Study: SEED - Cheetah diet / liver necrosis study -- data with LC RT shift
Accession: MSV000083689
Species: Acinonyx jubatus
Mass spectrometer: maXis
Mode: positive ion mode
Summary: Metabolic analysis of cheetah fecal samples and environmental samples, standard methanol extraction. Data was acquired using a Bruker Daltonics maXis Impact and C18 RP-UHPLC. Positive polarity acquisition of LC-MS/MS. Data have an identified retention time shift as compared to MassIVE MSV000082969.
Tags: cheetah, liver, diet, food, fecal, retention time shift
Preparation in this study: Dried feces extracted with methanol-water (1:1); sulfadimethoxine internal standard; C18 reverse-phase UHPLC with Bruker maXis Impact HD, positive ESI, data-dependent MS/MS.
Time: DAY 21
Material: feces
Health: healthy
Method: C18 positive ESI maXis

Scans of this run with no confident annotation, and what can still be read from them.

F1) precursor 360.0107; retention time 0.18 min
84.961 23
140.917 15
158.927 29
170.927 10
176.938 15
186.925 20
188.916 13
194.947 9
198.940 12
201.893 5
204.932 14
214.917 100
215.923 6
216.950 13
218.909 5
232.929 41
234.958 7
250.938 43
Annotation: Likely inorganic or metal-containing ion. Estimated probability 0.80.

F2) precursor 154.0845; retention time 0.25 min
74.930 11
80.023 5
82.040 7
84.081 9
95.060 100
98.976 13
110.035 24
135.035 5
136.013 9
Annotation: Small ions: 95.060 C5H7N2+, 82.040 C3H4N3+. No formula scored well. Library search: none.

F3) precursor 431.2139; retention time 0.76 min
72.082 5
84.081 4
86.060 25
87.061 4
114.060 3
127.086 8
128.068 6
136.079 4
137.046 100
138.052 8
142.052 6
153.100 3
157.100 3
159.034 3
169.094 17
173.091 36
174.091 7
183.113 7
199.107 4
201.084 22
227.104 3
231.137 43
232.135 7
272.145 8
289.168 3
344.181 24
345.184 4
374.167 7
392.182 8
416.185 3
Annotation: Likely formula C18H30N4O8 ([M+H]+, ion C18H31N4O8+). A better scan would help confirm this. Estimated probability 0.89.
Peak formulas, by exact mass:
  m/z 72.082 C4H10N+
  m/z 86.060 C4H8NO+
  m/z 127.086 C6H11N2O+
  m/z 137.046 C5H5N4O+
  m/z 173.091 C7H13N2O3+
  m/z 174.091 C11H12NO+
  m/z 183.113 C9H15N2O2+
  m/z 272.145 C8H22N3O7+
  m/z 344.181 C15H26N3O6+ loss of C3H5NO2
Structure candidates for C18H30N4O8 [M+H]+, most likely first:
  CC(C)C(NC(=O)C1CC(O)CN1C(=O)C1CC(O)CN1C(=O)C(N)CO)C(=O)O (in silico): 16%
  something else: 84%
